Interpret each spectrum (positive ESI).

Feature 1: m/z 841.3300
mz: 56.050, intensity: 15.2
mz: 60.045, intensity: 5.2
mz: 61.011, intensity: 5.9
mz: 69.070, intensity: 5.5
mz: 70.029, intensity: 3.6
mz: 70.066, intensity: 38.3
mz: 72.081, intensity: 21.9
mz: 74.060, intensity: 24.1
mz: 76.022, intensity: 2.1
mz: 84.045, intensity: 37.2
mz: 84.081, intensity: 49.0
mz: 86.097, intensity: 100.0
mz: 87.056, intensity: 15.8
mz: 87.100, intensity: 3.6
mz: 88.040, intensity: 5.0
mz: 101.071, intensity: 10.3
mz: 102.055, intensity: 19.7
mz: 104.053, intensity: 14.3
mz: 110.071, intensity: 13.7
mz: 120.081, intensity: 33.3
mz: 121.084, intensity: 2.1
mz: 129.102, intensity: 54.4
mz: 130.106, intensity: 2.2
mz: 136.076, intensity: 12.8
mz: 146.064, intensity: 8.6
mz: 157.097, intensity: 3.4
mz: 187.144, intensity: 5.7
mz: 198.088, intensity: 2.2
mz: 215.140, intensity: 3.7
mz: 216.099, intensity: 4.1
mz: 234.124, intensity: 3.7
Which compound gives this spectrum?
By mass alone: 136.076 C8H10NO+, 129.102 C6H13N2O+, 120.081 C8H10N+, 110.071 C5H8N3+, 102.055 C4H8NO2+, 101.071 C4H9N2O+, 87.056 C3H7N2O+, 86.097 C5H12N+, 84.081 C5H10N+, 84.045 C4H6NO+, 74.060 C3H8NO+, 72.081 C4H10N+, 70.066 C4H8N+, 69.070 C5H9+, 60.045 C2H6NO+, 56.050 C3H6N+. Observed at 4.1 min.

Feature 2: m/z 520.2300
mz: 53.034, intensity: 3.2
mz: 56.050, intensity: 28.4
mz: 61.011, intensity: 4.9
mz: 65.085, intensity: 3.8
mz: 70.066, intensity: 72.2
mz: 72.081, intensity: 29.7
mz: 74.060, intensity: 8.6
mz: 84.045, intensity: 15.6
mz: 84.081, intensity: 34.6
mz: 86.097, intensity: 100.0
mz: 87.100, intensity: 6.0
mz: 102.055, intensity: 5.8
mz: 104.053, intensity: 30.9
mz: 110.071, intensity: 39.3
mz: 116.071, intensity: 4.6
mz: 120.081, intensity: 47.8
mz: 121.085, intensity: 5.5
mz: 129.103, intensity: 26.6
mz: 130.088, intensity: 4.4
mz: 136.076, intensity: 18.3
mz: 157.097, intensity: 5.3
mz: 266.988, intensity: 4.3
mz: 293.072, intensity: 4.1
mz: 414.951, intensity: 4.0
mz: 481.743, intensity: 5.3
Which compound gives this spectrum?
Candidate ion formulas, none certain: C26H38N3O4S2+ (score 0.24, explains 92%). By mass alone: 157.097 C7H13N2O2+, 136.076 C8H10NO+, 129.103 C6H13N2O+, 120.081 C8H10N+, 110.071 C5H8N3+, 102.055 C4H8NO2+, 86.097 C5H12N+, 84.081 C5H10N+, 84.045 C4H6NO+, 74.060 C3H8NO+, 72.081 C4H10N+, 70.066 C4H8N+, 56.050 C3H6N+. Observed at 3.6 min.

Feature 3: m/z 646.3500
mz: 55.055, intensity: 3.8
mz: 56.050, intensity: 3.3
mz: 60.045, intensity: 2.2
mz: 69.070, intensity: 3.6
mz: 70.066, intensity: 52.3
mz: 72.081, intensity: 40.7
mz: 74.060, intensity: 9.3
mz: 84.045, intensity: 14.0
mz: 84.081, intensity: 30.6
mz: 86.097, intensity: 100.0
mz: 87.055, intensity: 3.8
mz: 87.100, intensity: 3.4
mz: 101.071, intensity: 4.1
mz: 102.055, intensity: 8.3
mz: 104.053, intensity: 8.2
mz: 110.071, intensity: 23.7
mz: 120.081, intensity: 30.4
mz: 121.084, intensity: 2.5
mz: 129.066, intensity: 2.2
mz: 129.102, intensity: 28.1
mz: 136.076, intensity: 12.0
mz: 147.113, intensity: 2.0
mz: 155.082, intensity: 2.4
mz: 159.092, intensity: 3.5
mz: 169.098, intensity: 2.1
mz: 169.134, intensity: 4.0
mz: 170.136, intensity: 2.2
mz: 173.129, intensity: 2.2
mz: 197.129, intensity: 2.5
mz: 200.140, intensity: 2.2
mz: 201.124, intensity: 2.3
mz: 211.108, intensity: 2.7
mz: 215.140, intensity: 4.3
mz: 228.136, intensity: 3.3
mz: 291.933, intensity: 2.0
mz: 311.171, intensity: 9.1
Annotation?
By mass alone: 136.076 C8H10NO+, 129.102 C6H13N2O+, 120.081 C8H10N+, 110.071 C5H8N3+, 102.055 C4H8NO2+, 86.097 C5H12N+, 84.081 C5H10N+, 84.045 C4H6NO+, 74.060 C3H8NO+, 72.081 C4H10N+, 70.066 C4H8N+. Observed at 3.6 min.

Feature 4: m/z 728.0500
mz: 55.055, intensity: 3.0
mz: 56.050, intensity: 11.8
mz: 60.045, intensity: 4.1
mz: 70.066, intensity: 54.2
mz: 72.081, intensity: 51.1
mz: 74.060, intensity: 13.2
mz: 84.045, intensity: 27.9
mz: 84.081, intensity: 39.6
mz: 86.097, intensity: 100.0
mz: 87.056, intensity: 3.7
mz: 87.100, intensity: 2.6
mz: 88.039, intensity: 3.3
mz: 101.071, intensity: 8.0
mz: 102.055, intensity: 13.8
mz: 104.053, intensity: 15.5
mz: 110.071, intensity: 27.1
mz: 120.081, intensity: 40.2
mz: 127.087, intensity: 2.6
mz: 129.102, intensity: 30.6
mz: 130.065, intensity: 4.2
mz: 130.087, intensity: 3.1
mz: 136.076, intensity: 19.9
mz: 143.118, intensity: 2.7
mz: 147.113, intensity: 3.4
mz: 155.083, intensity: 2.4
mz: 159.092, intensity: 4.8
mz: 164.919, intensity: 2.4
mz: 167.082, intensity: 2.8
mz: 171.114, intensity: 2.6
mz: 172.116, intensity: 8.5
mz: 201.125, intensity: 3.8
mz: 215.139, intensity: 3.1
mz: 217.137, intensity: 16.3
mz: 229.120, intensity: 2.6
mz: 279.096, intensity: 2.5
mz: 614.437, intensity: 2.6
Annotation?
By mass alone: 136.076 C8H10NO+, 129.102 C6H13N2O+, 120.081 C8H10N+, 110.071 C5H8N3+, 102.055 C4H8NO2+, 101.071 C4H9N2O+, 86.097 C5H12N+, 84.081 C5H10N+, 84.045 C4H6NO+, 74.060 C3H8NO+, 72.081 C4H10N+, 70.066 C4H8N+, 56.050 C3H6N+. Observed at 3.9 min.

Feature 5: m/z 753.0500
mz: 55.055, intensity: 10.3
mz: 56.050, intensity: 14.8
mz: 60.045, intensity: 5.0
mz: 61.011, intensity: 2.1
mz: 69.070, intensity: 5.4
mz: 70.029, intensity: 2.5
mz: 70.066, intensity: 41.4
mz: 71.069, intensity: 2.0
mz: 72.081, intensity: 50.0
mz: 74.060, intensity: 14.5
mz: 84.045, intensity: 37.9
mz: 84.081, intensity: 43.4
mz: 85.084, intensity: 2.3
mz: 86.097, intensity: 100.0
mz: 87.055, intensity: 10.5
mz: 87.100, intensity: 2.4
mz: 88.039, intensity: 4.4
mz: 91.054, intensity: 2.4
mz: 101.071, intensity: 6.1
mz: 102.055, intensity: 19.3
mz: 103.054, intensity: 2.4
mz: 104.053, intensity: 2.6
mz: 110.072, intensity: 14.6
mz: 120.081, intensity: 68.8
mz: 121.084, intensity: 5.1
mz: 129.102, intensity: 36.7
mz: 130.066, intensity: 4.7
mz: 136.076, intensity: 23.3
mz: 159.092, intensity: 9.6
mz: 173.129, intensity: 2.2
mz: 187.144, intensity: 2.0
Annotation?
By mass alone: 159.092 C10H11N2+, 136.076 C8H10NO+, 129.102 C6H13N2O+, 120.081 C8H10N+, 110.072 C5H8N3+, 102.055 C4H8NO2+, 101.071 C4H9N2O+, 87.055 C3H7N2O+, 86.097 C5H12N+, 84.081 C5H10N+, 84.045 C4H6NO+, 74.060 C3H8NO+, 72.081 C4H10N+, 70.066 C4H8N+, 69.070 C5H9+, 60.045 C2H6NO+, 56.050 C3H6N+, 55.055 C4H7+. Observed at 4.2 min.

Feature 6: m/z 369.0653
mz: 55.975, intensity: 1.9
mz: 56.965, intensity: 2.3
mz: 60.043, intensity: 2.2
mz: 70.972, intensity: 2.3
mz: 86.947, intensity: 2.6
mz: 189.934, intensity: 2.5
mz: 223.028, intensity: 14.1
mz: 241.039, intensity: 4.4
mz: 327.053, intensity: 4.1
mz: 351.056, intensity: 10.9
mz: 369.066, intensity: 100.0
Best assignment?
Candidate ion formulas, none certain: C17H13N4O4S+ (score 0.20, explains 53%). Neutral losses: H2O to 351.056. Observed at 3.9 min.

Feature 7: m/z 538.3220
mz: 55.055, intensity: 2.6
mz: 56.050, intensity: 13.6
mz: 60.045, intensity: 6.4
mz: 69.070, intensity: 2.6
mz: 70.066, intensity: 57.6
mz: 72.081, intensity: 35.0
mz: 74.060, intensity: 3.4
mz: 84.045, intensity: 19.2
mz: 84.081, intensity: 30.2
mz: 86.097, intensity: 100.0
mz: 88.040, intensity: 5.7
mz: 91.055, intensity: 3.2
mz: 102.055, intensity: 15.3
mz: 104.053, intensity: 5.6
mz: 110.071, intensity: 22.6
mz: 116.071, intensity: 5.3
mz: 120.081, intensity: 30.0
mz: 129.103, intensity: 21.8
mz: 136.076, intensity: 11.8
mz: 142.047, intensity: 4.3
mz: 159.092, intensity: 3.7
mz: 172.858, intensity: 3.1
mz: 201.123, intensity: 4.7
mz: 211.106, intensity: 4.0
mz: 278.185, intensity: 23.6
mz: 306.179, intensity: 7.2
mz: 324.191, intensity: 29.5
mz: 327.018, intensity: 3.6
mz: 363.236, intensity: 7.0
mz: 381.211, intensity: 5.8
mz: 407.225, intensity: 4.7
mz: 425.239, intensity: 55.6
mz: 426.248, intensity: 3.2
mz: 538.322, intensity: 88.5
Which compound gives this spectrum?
Ion C24H45N5NaO7+, likely [M+Na]+ of C24H45N5O7; structure open. Observed at 3.5 min.
Peak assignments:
- m/z 56.050 C3H6N+
- m/z 60.045 C2H6NO+
- m/z 70.066 C4H8N+
- m/z 72.081 C4H10N+
- m/z 84.045 C4H6NO+
- m/z 84.081 C5H10N+
- m/z 86.097 C5H12N+
- m/z 88.040 C3H6NO2+
- m/z 102.055 C4H8NO2+
- m/z 110.071 C5H8N3+
- m/z 116.071 C5H10NO2+
- m/z 120.081 C8H10N+
- m/z 129.103 C6H13N2O+
- m/z 136.076 C8H10NO+
- m/z 142.047 C4H9NNaO3+
- m/z 201.123 C9H17N2O3+
- m/z 278.185 C13H25N3NaO2+
- m/z 324.191 C14H27N3NaO4+
- m/z 363.236 C17H32N4NaO3+
- m/z 381.211 C16H30N4NaO5+
- m/z 538.322 C24H45N5NaO7+ (precursor)

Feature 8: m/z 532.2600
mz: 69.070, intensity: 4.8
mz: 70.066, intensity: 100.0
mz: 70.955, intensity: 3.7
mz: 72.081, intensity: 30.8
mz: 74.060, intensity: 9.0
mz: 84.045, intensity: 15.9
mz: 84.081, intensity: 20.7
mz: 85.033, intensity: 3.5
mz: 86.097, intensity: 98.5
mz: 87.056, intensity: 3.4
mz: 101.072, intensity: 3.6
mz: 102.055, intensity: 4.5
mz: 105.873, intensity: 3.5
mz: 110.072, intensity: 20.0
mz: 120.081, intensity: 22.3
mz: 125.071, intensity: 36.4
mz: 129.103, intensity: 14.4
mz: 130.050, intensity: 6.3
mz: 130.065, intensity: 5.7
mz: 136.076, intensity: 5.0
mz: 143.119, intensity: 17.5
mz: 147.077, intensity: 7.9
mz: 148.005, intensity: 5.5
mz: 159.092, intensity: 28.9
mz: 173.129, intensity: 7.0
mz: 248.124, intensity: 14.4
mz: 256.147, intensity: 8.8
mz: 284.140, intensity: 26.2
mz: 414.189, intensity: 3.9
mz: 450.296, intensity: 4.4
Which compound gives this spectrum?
Ion C25H35N6O7+, likely [M+H]+ of C25H34N6O7; structure open. What was isolated is the M+1 isotope of that ion. Observed at 3.8 min.

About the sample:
Source: Mus musculus
MS platform: Q Exactive
Study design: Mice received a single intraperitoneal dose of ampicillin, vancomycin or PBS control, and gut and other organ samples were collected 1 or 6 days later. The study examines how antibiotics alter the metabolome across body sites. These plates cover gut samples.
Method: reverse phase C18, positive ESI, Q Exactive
Extract: methanol-water (1:1)
Study: ABX 3D Mouse Plates 1-16
Keywords: 3DMouse
